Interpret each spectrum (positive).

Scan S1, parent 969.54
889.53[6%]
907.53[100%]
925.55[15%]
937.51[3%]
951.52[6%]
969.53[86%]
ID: [M+Na]+ of C48H82O18; best candidate, uncertain: Antibiotic K 41, COC1CCC(OC2C(C)C(C3CCC(C4CCC(C5(C)OC6(OC(CC7OC(O)(C(O)C(=O)O)C(C)C(OC)C7(C)OC)CC(OC)C6C)C(C)C5OC)O4)O3)OC(C)(O)C2C)OC1C. Class: Organooxygen compounds. This scan alone may not settle the call. Estimated probability 0.65. Elutes at 886 s.
Chance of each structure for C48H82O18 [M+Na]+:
  Antibiotic K 41, COC1CCC(OC2C(C)C(C3CCC(C4CCC(C5(C)OC6(OC(CC7OC(O)(C(O)C(=O)O)C(C)C(OC)C7(C)OC)CC(OC)C6C)C(C)C5OC)O4)O3)OC(C)(O)C2C)OC1C 0.65
  COC1CCOC(OC2C(C)C(C3CCC(C4CCC(C5(C)OC6(OC(CC7OC(O)(C(O)C(=O)O)C(C)C(OC)C7(C)OC)CC(OC)C6C)C(C)C5OC)O4)O3)OC(C)(O)C2C)C1C 0.08
  not listed 0.27

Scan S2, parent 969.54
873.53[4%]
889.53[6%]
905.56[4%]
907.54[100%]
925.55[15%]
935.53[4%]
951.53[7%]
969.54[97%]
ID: [M+Na]+ of C48H82O18; best candidate, uncertain: Antibiotic K 41, COC1CCC(OC2C(C)C(C3CCC(C4CCC(C5(C)OC6(OC(CC7OC(O)(C(O)C(=O)O)C(C)C(OC)C7(C)OC)CC(OC)C6C)C(C)C5OC)O4)O3)OC(C)(O)C2C)OC1C. Class: Organooxygen compounds. This scan alone may not settle the call. Estimated probability 0.65. Elutes at 923 s.
Chance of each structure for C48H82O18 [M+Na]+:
  Antibiotic K 41, COC1CCC(OC2C(C)C(C3CCC(C4CCC(C5(C)OC6(OC(CC7OC(O)(C(O)C(=O)O)C(C)C(OC)C7(C)OC)CC(OC)C6C)C(C)C5OC)O4)O3)OC(C)(O)C2C)OC1C 0.65
  COC1CCOC(OC2C(C)C(C3CCC(C4CCC(C5(C)OC6(OC(CC7OC(O)(C(O)C(=O)O)C(C)C(OC)C7(C)OC)CC(OC)C6C)C(C)C5OC)O4)O3)OC(C)(O)C2C)C1C 0.08
  not listed 0.27

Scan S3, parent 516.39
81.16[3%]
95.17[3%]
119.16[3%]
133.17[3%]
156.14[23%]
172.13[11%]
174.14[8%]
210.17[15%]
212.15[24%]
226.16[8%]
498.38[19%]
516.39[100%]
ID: Tentative composition C28H54NO7+. This spectrum alone may not be enough to confirm it. Elutes at 947 s.

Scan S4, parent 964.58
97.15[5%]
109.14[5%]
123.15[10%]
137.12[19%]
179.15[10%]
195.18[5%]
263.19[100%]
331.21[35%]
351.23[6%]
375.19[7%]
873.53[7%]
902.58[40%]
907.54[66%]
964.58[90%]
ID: Tentative composition C48H86NO18+. This ion alone may not settle the call. Elutes at 923 s.

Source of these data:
Sample origin: Streptomyces sp.
This injection: method: positive mode LC-MS/MS; medium: R5A; time: 6 days; strain: SCSIO 001680 (strain 63); material: culture supernatant and cell pellet extract
Dataset: Streptomyces sp. SCSIO 001680 associated with nudibranch
